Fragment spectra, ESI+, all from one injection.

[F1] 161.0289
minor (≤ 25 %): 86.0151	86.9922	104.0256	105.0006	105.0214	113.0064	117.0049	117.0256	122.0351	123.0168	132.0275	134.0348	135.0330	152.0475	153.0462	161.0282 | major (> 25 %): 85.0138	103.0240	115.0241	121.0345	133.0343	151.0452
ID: Reads as magnesium adduct ion (MgC4H9O5+). Retention time: 12 s.

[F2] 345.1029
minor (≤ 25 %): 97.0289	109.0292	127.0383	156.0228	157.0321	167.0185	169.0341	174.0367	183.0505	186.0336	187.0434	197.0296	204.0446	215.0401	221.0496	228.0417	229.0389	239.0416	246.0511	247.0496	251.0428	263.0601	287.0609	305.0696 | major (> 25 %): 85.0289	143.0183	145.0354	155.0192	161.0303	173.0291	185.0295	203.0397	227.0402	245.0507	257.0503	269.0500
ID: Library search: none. Candidate ion formulas, none certain: C12H17N4O8+, score 0.08. Losses from the precursor: C6H10O5 to 183.0505. Fragments with one fitting formula: 85.0289 C4H5O2+. Retention time: 14 s.

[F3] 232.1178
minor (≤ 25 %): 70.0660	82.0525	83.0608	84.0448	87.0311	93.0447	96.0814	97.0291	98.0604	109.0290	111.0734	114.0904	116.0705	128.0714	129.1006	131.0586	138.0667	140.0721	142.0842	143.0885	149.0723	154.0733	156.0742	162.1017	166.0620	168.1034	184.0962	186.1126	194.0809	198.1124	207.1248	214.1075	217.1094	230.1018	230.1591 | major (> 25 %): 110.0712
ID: Best ion formula, uncertain: C10H18NO5+. Class: Carboxylic acids and derivatives. Retention time: 21 s.
Peaks: 70.0660 = C4H8N+ | 97.0291 = C5H5O2+ | 98.0604 = C5H8NO+ | 114.0904 = C6H12NO+ | 128.0714 = C6H10NO2+ | 168.1034 = C9H14NO2+ | 184.0962 = C9H14NO3+ | 186.1126 = C9H16NO3+

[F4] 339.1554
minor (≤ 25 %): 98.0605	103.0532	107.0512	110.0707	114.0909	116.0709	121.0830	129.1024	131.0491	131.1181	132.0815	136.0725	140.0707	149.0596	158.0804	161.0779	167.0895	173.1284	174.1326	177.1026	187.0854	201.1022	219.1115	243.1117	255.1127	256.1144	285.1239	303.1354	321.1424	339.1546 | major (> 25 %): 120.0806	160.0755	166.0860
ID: Best ion formula, uncertain: C16H23N2O6+. Class: Carboxylic acids and derivatives. Retention time: 31 s.
Peaks: 114.0909 = C6H12NO+ | 120.0806 = C8H10N+ | 131.0491 = C9H7O+ | 131.1181 = C6H15N2O+ | 132.0815 = C9H10N+ | 140.0707 = C7H10NO2+ | 149.0596 = C9H9O2+ | 158.0804 = C7H12NO3+ | 160.0755 = C10H10NO+ | 166.0860 = C9H12NO2+ | 173.1284 = C8H17N2O2+ | 177.1026 = C10H13N2O+ | 187.0854 = C11H11N2O+ | 219.1115 = C12H15N2O2+ | 243.1117 = C14H15N2O2+ | 255.1127 = C15H15N2O2+ | 303.1354 = C16H19N2O4+ | 339.1546 = C16H23N2O6+ (precursor)

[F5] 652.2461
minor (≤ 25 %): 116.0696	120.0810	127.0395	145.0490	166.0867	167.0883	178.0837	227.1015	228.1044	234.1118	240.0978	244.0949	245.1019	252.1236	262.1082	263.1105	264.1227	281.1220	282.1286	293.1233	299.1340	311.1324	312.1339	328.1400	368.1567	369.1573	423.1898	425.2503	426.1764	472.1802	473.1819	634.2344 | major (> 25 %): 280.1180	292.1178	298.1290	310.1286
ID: Best ion formula, uncertain: C27H42NO17+. Retention time: 35 s.
Peaks: 116.0696 = C5H10NO2+ | 120.0810 = C8H10N+ | 127.0395 = C6H7O3+ | 145.0490 = C6H9O4+ | 166.0867 = C9H12NO2+ | 234.1118 = C13H16NO3+ | 252.1236 = C13H18NO4+ | 262.1082 = C14H16NO4+ | 264.1227 = C14H18NO4+ | 280.1180 = C14H18NO5+ | 282.1286 = C21H16N+ | 292.1178 = C15H18NO5+ | 298.1290 = C14H20NO6+ | 310.1286 = C15H20NO6+ | 328.1400 = C15H22NO7+ | 368.1567 = C14H26NO10+ | 425.2503 = C23H37O7+ | 472.1802 = C21H30NO11+ | 634.2344 = C27H40NO16+

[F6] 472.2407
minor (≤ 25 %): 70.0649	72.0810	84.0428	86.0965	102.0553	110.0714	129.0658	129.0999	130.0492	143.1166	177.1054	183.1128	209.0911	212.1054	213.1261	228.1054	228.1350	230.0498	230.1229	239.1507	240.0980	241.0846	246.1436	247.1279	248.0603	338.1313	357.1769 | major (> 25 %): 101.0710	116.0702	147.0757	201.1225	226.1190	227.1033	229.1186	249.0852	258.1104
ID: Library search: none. Formula: undetermined. Fragments with one fitting formula: 116.0702 C5H10NO2+, 102.0553 C4H8NO2+, 101.0710 C4H9N2O+, 86.0965 C5H12N+, 72.0810 C4H10N+, 70.0649 C4H8N+. Retention time: 40 s.

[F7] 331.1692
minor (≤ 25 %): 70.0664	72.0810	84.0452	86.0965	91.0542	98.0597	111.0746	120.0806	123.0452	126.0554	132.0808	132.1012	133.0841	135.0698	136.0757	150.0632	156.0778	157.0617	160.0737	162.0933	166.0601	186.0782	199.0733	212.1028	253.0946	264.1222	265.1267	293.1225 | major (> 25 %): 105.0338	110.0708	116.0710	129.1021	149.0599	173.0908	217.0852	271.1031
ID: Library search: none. Formula: undetermined. Fragments with one fitting formula: 132.0808 C9H10N+, 116.0710 C5H10NO2+, 86.0965 C5H12N+, 84.0452 C4H6NO+, 72.0810 C4H10N+, 70.0664 C4H8N+. Commonly read as 86.0965 (leucine or isoleucine immonium), 70.0664 (proline immonium), though other structures fit. Retention time: 41 s.

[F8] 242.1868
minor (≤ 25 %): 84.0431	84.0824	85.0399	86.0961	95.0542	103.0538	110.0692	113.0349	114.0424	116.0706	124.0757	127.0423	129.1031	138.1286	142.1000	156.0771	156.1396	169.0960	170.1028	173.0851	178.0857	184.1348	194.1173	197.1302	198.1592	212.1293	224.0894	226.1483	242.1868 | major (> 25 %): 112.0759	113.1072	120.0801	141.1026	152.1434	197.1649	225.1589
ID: Best ion formula, uncertain: C12H24N3O2+. Retention time: 41 s.
Peaks: 84.0431 = C4H6NO+ | 85.0399 = C3H5N2O+ | 86.0961 = C5H12N+ | 103.0538 = C8H7+ | 112.0759 = C6H10NO+ | 113.0349 = C4H5N2O2+ | 113.1072 = C6H13N2+ | 116.0706 = C5H10NO2+ | 120.0801 = C8H10N+ | 124.0757 = C7H10NO+ | 129.1031 = C6H13N2O+ | 138.1286 = C9H16N+ | 141.1026 = C7H13N2O+ | 152.1434 = C10H18N+ | 156.0771 = C6H10N3O2+ | 156.1396 = C9H18NO+ | 169.0960 = C8H13N2O2+ | 184.1348 = C10H18NO2+ | 197.1302 = C10H17N2O2+ | 197.1649 = C11H21N2O+ | 198.1592 = C10H20N3O+ | 225.1589 = C12H21N2O2+ | 242.1868 = C12H24N3O2+ (precursor)
Chance of each structure for C12H23N3O2 [M+H]+: 3-(4-aminobutyl)-6-(2-methylpropyl)piperazine-2,5-dione, CC(C)CC1NC(=O)C(CCCCN)NC1=O (0.13) | not listed (0.87)

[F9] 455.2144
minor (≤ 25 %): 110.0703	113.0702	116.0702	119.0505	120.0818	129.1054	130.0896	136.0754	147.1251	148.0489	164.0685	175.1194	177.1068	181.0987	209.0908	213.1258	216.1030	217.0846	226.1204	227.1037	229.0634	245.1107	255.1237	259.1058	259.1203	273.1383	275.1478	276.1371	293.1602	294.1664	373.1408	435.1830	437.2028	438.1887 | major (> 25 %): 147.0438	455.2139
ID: Likely formula C20H30N4O8 ([M+H]+, ion C20H31N4O8+). This scan alone may not settle the call. Retention time: 42 s.
Peaks: 110.0703 = C5H8N3+ | 113.0702 = C5H9N2O+ | 116.0702 = C5H10NO2+ | 119.0505 = C8H7O+ | 120.0818 = C8H10N+ | 147.0438 = C9H7O2+ | 181.0987 = C9H13N2O2+ | 209.0908 = C10H13N2O3+ | 216.1030 = C13H14NO2+ | 227.1037 = C10H15N2O4+ | 255.1237 = C13H19O5+ | 276.1371 = C19H18NO+ | 293.1602 = C14H21N4O3+ | 437.2028 = C20H29N4O7+ | 455.2139 = C20H31N4O8+ (precursor)

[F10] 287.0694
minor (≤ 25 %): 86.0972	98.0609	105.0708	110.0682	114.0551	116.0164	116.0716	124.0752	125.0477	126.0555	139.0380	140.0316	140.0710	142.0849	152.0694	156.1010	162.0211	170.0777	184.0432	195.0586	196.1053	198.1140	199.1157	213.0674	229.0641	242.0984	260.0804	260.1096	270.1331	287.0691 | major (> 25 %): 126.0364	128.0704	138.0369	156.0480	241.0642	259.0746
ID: Best ion formula, uncertain: C11H15N2O5S+. Retention time: 43 s.
Peaks: 86.0972 = C5H12N+ | 98.0609 = C5H8NO+ | 105.0708 = C8H9+ | 114.0551 = C5H8NO2+ | 116.0164 = C4H6NOS+ | 116.0716 = C5H10NO2+ | 124.0752 = C7H10NO+ | 126.0364 = C6H8NS+ | 126.0555 = C6H8NO2+ | 128.0704 = C6H10NO2+ | 138.0369 = C7H8NS+ | 140.0710 = C7H10NO2+ | 142.0849 = C7H12NO2+ | 152.0694 = C8H10NO2+ | 156.0480 = C7H10NOS+ | 156.1010 = C8H14NO2+ | 162.0211 = C5H8NO3S+ | 184.0432 = C8H10NO2S+ | 195.0586 = C9H11N2OS+ | 229.0641 = C9H13N2O3S+ | 241.0642 = C10H13N2O3S+ | 259.0746 = C10H15N2O4S+ | 287.0691 = C11H15N2O5S+ (precursor)

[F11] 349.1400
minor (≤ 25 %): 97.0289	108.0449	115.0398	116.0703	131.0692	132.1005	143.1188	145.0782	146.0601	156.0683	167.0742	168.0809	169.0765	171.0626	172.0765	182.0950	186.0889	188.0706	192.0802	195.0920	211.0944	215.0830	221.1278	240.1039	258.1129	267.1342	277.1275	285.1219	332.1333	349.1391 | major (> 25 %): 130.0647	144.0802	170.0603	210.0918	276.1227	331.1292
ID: Likely formula C17H20N2O6 ([M+H]+, ion C17H21N2O6+). Retention time: 44 s.
Peaks: 97.0289 = C5H5O2+ | 108.0449 = C6H6NO+ | 115.0398 = C5H7O3+ | 116.0703 = C5H10NO2+ | 130.0647 = C9H8N+ | 132.1005 = C6H14NO2+ | 143.1188 = C7H15N2O+ | 144.0802 = C10H10N+ | 146.0601 = C9H8NO+ | 168.0809 = C12H10N+ | 169.0765 = C11H9N2+ | 170.0603 = C11H8NO+ | 172.0765 = C11H10NO+ | 182.0950 = C13H12N+ | 188.0706 = C11H10NO2+ | 192.0802 = C14H10N+ | 195.0920 = C13H11N2+ | 210.0918 = C14H12NO+ | 215.0830 = C12H11N2O2+ | 221.1278 = C12H17N2O2+ | 240.1039 = C15H14NO2+ | 258.1129 = C15H16NO3+ | 267.1342 = C13H19N2O4+ | 276.1227 = C15H18NO4+ | 285.1219 = C16H17N2O3+ | 331.1292 = C17H19N2O5+ | 349.1391 = C17H21N2O6+ (precursor)

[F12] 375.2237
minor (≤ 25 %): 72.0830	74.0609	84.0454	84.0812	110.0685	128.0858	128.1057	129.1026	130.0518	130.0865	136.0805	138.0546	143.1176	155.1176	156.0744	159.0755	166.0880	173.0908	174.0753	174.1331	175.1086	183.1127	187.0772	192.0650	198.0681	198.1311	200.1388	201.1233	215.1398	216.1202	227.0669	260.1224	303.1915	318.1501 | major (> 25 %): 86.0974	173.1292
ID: Best ion formula, uncertain: C16H31N4O6+. This scan alone may not settle the call. Retention time: 45 s.
Peaks: 74.0609 = C3H8NO+ | 84.0454 = C4H6NO+ | 84.0812 = C5H10N+ | 86.0974 = C5H12N+ | 129.1026 = C6H13N2O+ | 130.0865 = C6H12NO2+ | 138.0546 = C7H8NO2+ | 143.1176 = C7H15N2O+ | 155.1176 = C8H15N2O+ | 159.0755 = C6H11N2O3+ | 173.0908 = C7H13N2O3+ | 173.1292 = C8H17N2O2+ | 174.0753 = C7H12NO4+ | 175.1086 = C7H15N2O3+ | 183.1127 = C9H15N2O2+ | 187.0772 = C12H11O2+ | 192.0650 = C10H10NO3+ | 200.1388 = C9H18N3O2+ | 201.1233 = C9H17N2O3+ | 215.1398 = C10H19N2O3+ | 260.1224 = C10H18N3O5+ | 303.1915 = C14H27N2O5+

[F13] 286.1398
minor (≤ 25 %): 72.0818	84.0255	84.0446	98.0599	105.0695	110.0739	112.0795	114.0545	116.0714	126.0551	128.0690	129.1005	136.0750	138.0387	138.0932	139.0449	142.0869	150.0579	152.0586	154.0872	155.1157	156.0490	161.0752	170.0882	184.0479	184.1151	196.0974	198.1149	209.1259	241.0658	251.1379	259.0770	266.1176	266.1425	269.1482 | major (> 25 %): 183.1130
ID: Likely formula C12H19N3O5 ([M+H]+, ion C12H20N3O5+). Retention time: 46 s.
Peaks: 72.0818 = C4H10N+ | 84.0446 = C4H6NO+ | 98.0599 = C5H8NO+ | 105.0695 = C8H9+ | 116.0714 = C5H10NO2+ | 126.0551 = C6H8NO2+ | 138.0387 = C3H8NO5+ | 142.0869 = C7H12NO2+ | 154.0872 = C8H12NO2+ | 183.1130 = C9H15N2O2+
Chance of each structure: CC(C)C(NC(=O)C1CCC(=O)N1)C(=O)NCC(=O)O as [M+H]+ (in silico) (0.08) | gamma-Glu-Val-Gly, CC(C)C(NC(=O)CCC(N)C(=O)O)C(=O)NCC(=O)O as [M+H-H2O]+ (0.03) | not listed (0.89)

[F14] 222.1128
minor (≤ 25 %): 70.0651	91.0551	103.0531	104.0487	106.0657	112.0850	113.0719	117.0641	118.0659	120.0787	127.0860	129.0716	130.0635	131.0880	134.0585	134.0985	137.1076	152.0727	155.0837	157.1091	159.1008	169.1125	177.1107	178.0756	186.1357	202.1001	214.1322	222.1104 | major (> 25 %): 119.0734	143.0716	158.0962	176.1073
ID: Tentatively 2-(2-oxopropylamino)-3-phenylpropanoic acid, CC(=O)CNC(Cc1ccccc1)C(=O)O (C12H15NO3, [M+H]+). Retention time: 47 s.
Peaks: 70.0651 = C4H8N+ | 91.0551 = C7H7+ | 103.0531 = C8H7+ | 104.0487 = C7H6N+ | 106.0657 = C7H8N+ | 118.0659 = C8H8N+ | 134.0585 = C8H8NO+ | 143.0716 = C7H11O3+ | 158.0962 = C11H12N+ | 176.1073 = C11H14NO+ | 222.1104 = C12H16NO3+ (precursor)
Chance of each structure for C12H15NO3 [M+H]+: 2-(2-oxopropylamino)-3-phenylpropanoic acid, CC(=O)CNC(Cc1ccccc1)C(=O)O (0.68) | not listed (0.32)

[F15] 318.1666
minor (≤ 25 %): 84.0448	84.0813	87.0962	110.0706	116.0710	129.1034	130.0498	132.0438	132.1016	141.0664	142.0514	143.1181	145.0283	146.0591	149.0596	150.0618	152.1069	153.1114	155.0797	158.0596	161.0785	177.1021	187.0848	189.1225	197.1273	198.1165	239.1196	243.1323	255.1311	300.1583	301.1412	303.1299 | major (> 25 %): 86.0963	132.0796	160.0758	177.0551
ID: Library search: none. Formula: undetermined. Losses from the precursor: C5H7NO3 to 189.1225. Fragments with one fitting formula: 129.1034 C6H13N2O+, 116.0710 C5H10NO2+, 86.0963 C5H12N+, 84.0448 C4H6NO+. Commonly read as 86.0963 (leucine or isoleucine immonium), 84.0448 (glutamate or glutamine fragment), though other structures fit. Retention time: 48 s.

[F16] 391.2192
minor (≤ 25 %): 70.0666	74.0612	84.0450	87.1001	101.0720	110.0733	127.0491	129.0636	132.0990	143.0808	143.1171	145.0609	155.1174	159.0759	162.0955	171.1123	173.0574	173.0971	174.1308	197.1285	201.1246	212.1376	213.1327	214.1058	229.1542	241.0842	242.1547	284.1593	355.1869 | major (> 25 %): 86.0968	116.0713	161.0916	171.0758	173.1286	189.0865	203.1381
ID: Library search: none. Formula: undetermined. Fragments with one fitting formula: 116.0713 C5H10NO2+, 101.0720 C4H9N2O+, 86.0968 C5H12N+, 84.0450 C4H6NO+, 74.0612 C3H8NO+, 70.0666 C4H8N+. Commonly read as 86.0968 (leucine or isoleucine immonium), though other structures fit. Retention time: 49 s.

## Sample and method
Source given for the study: food metagenome
Acquired on: maXis
Preparation in this study: Standard global foodomics ethanol extraction; C18 reversed-phase UHPLC; Bruker maXis Impact QTOF, positive polarity LC-MS/MS.
Sample metadata: extract: ethanol extraction; beverage category: wheat beer; method: C18 RP-UHPLC, positive mode, Bruker maXis Impact; material: berliner weisse beer
Study: GFOP beverage
Tags: food, beverage
MassIVE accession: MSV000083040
